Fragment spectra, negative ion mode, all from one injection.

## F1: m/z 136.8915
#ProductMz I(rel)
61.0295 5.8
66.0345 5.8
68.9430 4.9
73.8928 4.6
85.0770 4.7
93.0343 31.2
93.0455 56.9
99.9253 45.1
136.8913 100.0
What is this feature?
Likely inorganic or metal-containing ion. A better scan would help confirm this. Confidence 0.78. Elutes at 1.7 min. Collision energy 35.

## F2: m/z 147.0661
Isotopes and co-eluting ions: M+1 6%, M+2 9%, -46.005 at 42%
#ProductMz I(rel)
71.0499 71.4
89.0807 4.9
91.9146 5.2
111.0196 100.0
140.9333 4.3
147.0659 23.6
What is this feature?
Tentative composition C6H11O4-. Elutes at 1.7 min. Collision energy 35.

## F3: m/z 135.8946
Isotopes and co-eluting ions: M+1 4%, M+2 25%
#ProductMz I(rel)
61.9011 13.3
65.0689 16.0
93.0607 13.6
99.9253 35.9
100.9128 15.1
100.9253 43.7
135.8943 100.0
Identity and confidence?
Likely inorganic or metal-containing ion. Confidence 0.65. Elutes at 1.7 min. Collision energy 35.

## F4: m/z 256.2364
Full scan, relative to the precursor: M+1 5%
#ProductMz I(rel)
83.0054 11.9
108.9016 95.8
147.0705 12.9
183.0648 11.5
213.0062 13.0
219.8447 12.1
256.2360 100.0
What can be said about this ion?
Tentative composition C16H31O2-. The selected precursor is its M+1 isotope peak. Elutes at 1.7 min. Collision energy 35.

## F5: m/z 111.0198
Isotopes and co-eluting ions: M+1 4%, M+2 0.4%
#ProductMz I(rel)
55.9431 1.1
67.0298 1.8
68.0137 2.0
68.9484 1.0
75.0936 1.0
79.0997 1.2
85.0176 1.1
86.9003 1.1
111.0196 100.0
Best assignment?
Tentative composition C4H3N2O2-. Elutes at 1.7 min. Collision energy 35.

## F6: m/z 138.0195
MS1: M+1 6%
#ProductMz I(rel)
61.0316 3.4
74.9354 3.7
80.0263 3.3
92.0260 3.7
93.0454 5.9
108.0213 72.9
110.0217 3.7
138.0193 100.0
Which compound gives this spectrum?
C6H4NO3-; most likely C6H5NO3 as [M-H]-. No structure assigned. Elutes at 1.7 min. Collision energy 35.

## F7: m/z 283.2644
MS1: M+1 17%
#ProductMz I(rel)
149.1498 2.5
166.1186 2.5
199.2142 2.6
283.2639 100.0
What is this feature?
Tentative composition C18H35O2-. Elutes at 1.7 min. Collision energy 35.

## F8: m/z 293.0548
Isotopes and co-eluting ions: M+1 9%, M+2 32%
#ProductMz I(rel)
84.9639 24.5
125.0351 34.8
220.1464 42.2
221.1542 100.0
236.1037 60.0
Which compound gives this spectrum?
Tentative composition C10H14ClN2O6-. A better scan would help confirm this. Some main peaks are unassigned, so the spectrum may be mixed. Elutes at 1.7 min. Collision energy 35.

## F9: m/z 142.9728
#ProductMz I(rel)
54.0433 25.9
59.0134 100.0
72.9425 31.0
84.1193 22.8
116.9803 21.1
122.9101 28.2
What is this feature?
Likely inorganic or metal-containing ion. A better scan would help confirm this. Confidence 0.78. The spectrum may be mixed. Elutes at 1.8 min. Collision energy 35.

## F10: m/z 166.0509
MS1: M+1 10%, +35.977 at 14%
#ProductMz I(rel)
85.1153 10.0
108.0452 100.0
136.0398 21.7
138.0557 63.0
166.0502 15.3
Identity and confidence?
[M-H]- of C8H9NO3; best candidate, uncertain: Pyridoxal, Cc1ncc(CO)c(C=O)c1O. Confidence 0.68. Elutes at 1.8 min. Collision energy 35.
Assigned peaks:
  m/z 108.0452 C6H6NO- (C2H2O2 lost)
  m/z 136.0398 C7H6NO2- (CH2O lost)
  m/z 138.0557 C7H8NO2- (CO lost)
  m/z 166.0502 C8H8NO3- precursor
Chance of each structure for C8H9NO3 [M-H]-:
  Pyridoxal, Cc1ncc(CO)c(C=O)c1O 0.68
  6-methyl-1,3-dihydrofuro[3,4-c]pyridine-3,7-diol, Cc1ncc2c(c1O)COC2O 0.07
  3-hydroxy-5-(hydroxymethyl)-4-methylpyridine-2-carbaldehyde, Cc1c(CO)cnc(C=O)c1O 0.04
  not listed 0.21

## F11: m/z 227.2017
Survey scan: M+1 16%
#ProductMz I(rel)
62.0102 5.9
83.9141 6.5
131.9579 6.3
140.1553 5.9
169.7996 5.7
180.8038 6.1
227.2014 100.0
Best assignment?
Tentative composition C14H27O2-. Elutes at 1.8 min. Collision energy 35.

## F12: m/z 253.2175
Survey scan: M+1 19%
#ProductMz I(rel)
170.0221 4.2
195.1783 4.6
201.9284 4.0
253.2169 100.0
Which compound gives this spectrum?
Tentative composition C16H29O2-. Elutes at 1.8 min. Collision energy 35.

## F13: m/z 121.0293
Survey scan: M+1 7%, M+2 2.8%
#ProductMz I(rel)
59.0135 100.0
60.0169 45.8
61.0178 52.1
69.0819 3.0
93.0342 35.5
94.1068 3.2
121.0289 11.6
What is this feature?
C7H5O2-; most likely C7H6O2 as [M-H]-. No structure assigned. Elutes at 1.8 min. Collision energy 35.

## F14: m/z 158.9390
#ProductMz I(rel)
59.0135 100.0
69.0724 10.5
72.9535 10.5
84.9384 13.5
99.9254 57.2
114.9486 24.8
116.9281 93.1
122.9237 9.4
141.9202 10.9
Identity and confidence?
Likely inorganic or metal-containing ion. Confidence 0.80. Elutes at 1.8 min. Collision energy 35.

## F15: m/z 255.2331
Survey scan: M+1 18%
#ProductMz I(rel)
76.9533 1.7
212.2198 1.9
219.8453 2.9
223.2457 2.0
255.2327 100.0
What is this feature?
Tentative composition C16H31O2-. Elutes at 1.8 min. Collision energy 35.

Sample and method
Sample origin: Vibrio cholerae
Instrument: Thermo Fusion Orbitrap
Material: bacterial cells
Strain: N16961 background
Method: hilic neg
Sample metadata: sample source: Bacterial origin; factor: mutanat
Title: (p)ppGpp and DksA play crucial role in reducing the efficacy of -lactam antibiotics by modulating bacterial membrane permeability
